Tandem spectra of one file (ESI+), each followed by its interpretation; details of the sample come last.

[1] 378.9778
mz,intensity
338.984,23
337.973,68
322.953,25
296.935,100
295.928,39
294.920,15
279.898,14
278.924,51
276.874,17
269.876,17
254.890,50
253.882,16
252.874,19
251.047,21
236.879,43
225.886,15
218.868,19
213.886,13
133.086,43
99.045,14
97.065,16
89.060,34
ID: Reads as inorganic or metal-containing ion. The spectrum may be mixed. It comes off at 17.4 min. CE 30.

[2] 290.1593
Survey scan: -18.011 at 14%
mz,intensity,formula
266.975,11,
238.231,9,
227.128,22,C12H19O4+ (loss of CH5NO2)
226.927,20,
224.927,60,
208.933,13,
185.118,13,C10H17O3+
169.087,60,C9H13O3+
167.107,14,C10H15O2+
127.076,14,C7H11O2+
123.080,9,C8H11O+
113.124,20,
113.060,12,C6H9O2+
112.121,61,
111.117,100,C8H15+
111.045,11,C6H7O2+
109.102,10,C8H13+
101.060,18,C5H9O2+
97.102,10,C7H13+
97.066,8,C6H9O+
70.074,29,
69.071,62,C5H9+
ID: Ion formula probably C13H24NO6+. It comes off at 16.9 min. CE 30.

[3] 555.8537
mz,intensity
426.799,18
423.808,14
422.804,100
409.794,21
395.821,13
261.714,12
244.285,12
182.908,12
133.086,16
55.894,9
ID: Reads as inorganic or metal-containing ion. It comes off at 17.4 min. CE 30.

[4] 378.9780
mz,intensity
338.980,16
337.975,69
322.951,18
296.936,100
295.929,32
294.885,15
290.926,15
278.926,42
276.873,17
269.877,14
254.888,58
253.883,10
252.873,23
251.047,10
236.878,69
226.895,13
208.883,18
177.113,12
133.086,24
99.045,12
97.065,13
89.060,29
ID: Reads as inorganic or metal-containing ion. The spectrum may be mixed. It comes off at 16.4 min. CE 30.

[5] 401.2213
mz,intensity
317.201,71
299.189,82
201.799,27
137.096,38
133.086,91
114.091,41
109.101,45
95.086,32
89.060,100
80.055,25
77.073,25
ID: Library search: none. Formula: undetermined. It comes off at 16.1 min. CE 30.

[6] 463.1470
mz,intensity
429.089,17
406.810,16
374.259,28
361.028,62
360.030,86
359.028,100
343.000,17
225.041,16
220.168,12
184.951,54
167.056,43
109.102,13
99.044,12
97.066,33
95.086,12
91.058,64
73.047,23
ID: Reads as siloxane background ion. It comes off at 17.7 min. CE 30.

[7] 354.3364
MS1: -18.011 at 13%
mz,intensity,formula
352.126,23,
308.900,25,
270.838,35,
258.868,21,
252.922,43,
177.164,19,C13H21+
175.148,35,C13H19+
141.129,26,C9H17O+
125.134,23,C9H17+
123.117,28,C9H15+
121.101,21,C9H13+
111.118,75,C8H15+
109.102,87,C8H13+
97.102,82,C7H13+
95.086,96,C7H11+
93.071,28,C7H9+
83.086,100,C6H11+
81.071,70,C6H9+
71.086,40,C5H11+
69.071,76,C5H9+
67.055,38,C5H7+
57.071,32,C4H9+
ID: Ion formula probably C22H44NO2+. Another ion of the same compound would help confirm this. It comes off at 17.3 min. CE 30.

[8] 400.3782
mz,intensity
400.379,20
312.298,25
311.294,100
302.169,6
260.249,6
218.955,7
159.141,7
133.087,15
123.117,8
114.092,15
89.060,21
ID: Ion formula C24H50NO3+; adduct and structure open. A better scan would help confirm this. It comes off at 16.6 min. CE 30.

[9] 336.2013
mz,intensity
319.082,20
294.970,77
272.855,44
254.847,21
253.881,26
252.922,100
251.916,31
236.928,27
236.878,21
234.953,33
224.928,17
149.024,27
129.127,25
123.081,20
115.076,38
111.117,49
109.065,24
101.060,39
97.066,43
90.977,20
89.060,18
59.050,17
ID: Ion formula probably C15H30NO7+. This spectrum alone may not be enough to confirm it. Much of the strong signal is not assigned to this ion. The spectrum may be mixed. It comes off at 15.4 min. CE 30.

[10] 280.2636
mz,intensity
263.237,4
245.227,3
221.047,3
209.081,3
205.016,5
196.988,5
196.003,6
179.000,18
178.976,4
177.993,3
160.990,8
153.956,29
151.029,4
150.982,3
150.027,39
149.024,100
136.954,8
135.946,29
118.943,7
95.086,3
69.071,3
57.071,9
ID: Ion formula probably C18H34NO+. This spectrum alone may not be enough to confirm it. Much of the strong signal is not assigned to this ion. The spectrum may be mixed. It comes off at 16.0 min. CE 30.

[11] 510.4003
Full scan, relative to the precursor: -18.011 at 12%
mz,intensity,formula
344.156,17,
177.112,20,C8H17O4+
133.086,69,C6H13O3+
107.977,16,
103.076,20,C5H11O2+
103.040,61,C4H7O3+
102.068,15,
95.086,15,C7H11+
94.869,15,
89.061,100,C4H9O2+
57.071,21,C4H9+
53.946,11,
52.954,11,
ID: Ion formula probably C26H56NO8+. This spectrum alone may not be enough to confirm it. It comes off at 17.2 min. CE 30.

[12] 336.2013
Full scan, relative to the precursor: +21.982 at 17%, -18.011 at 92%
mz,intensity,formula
295.930,31,
294.970,100,
252.923,79,
251.913,36,
236.927,31,
236.878,46,
234.952,71,
224.927,28,
209.914,26,
129.128,53,C8H17O+
123.081,53,C8H11O+
115.076,35,C6H11O2+
111.117,59,C8H15+
111.044,40,C6H7O2+
109.066,29,C7H9O+
101.060,50,C5H9O2+
99.044,33,C5H7O2+
97.065,52,C6H9O+
95.086,31,C7H11+
89.061,32,C4H9O2+
83.086,31,C6H11+
69.070,31,C5H9+
ID: Ion formula probably C15H30NO7+. This spectrum alone may not be enough to confirm it. It comes off at 17.6 min. CE 30.

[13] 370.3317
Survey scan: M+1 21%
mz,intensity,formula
370.333,10,precursor
350.677,8,
309.279,18,C20H37O2+ (loss of C2H7NO)
285.010,15,
184.970,10,
147.066,10,
129.055,13,C6H9O3+
123.118,12,C9H15+
112.933,7,
106.087,100,C4H12NO2+
91.058,17,
88.077,40,C4H10NO+
83.087,8,C6H11+
71.086,8,C5H11+
57.071,9,C4H9+
ID: Likely the lipid FA 18:1 amide of diethanolamine (C22H43NO3, [M+H]+). It comes off at 16.8 min. CE 30.

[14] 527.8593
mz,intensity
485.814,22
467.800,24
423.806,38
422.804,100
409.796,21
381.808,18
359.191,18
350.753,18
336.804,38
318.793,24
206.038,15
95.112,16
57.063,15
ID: Reads as inorganic or metal-containing ion. It comes off at 17.1 min. CE 30.

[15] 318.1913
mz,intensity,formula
276.898,13,
265.108,12,
254.889,62,
253.881,30,
236.928,14,
236.879,33,
234.924,16,
226.893,29,
226.106,23,
225.103,18,
224.928,16,
208.885,20,
150.055,15,C8H8NO2+
125.097,100,C8H13O+
115.076,14,C6H11O2+
113.060,14,C6H9O2+
111.118,45,C8H15+
106.066,42,
99.045,26,C5H7O2+
97.065,32,C6H9O+
71.050,14,C4H7O+
69.071,17,C5H9+
ID: Ion formula probably C15H28NO6+. This spectrum alone may not be enough to confirm it. The spectrum may be mixed. It comes off at 15.5 min. CE 30.

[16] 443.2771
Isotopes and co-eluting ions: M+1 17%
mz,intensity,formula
203.128,72,C10H19O4+
134.856,45,
123.117,100,C9H15+
121.102,47,C9H13+
109.102,55,C8H13+
107.087,40,C8H11+
101.060,66,C5H9O2+
97.065,54,C6H9O+
83.086,42,C6H11+
69.071,47,C5H9+
57.071,41,
ID: [M+K]+ of C22H44O6; a weak lead is [3-(2,3-dihydroxypropoxy)-2-hydroxypropyl] hexadecanoate, CCCCCCCCCCCCCCCC(=O)OCC(O)COCC(O)CO or something close to it. Another ion of the same compound would help confirm this. It comes off at 17.2 min. CE 30.

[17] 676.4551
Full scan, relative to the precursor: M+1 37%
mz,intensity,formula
185.077,4,
184.074,100,C5H15NO4P+
125.001,2,
106.066,3,
86.097,5,C5H12N+
ID: Ion formula probably C35H67NO9P+. It comes off at 17.2 min. CE 30.

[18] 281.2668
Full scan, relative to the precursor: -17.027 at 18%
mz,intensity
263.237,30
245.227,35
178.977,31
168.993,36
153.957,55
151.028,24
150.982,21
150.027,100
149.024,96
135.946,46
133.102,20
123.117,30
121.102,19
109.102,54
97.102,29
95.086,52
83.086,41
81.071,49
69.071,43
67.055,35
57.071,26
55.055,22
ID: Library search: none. Formula: undetermined. It comes off at 15.6 min. CE 30.

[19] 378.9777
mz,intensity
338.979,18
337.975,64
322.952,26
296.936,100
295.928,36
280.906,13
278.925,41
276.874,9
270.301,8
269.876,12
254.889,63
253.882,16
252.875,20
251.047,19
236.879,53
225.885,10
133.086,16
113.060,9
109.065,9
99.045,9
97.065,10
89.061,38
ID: Reads as inorganic or metal-containing ion. The spectrum may be mixed. It comes off at 15.7 min. CE 30.

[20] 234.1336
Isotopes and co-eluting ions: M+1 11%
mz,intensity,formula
218.110,13,
217.129,3,
217.107,100,C10H17O5+ (loss of NH3)
217.085,3,
199.096,9,C10H15O4+ (loss of H2O + NH3)
177.957,4,
174.085,6,
173.081,50,C8H13O4+ (loss of C2H7NO)
159.970,3,
155.070,24,C8H11O3+ (loss of C2H9NO2)
151.938,4,
141.959,2,
131.974,3,
129.055,7,C6H9O3+
113.964,5,
111.117,3,
111.045,13,C6H7O2+
101.097,2,
101.060,8,C5H9O2+
89.061,7,C4H9O2+
59.050,3,
57.071,4,
ID: Likely Lactone G (AA-DEG), O=C1CCCCC(=O)OCCOCCO1 (C10H16O5, [M+NH4]+). It comes off at 15.7 min. CE 30.
Chance of each structure for C10H16O5 [M+NH4]+: Lactone G (AA-DEG), O=C1CCCCC(=O)OCCOCCO1 (0.82); not listed (0.18)

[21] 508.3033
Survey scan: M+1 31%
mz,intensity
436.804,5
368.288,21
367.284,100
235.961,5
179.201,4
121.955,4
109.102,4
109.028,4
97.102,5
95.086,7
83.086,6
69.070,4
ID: Ion formula C24H47NO8P+; adduct and structure open. It comes off at 15.2 min. CE 30.

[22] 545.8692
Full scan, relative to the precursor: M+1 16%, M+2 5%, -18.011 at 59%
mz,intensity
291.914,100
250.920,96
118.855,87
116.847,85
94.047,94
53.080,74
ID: Reads as inorganic or metal-containing ion. It comes off at 17.4 min. CE 30.

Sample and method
Species named by the depositors: Reticulitermes speratus
Instrument: Q Exactive
Sample metadata: isolate: KF_MT552; organism: Reticulitermes speratus; tissue: King food
Repository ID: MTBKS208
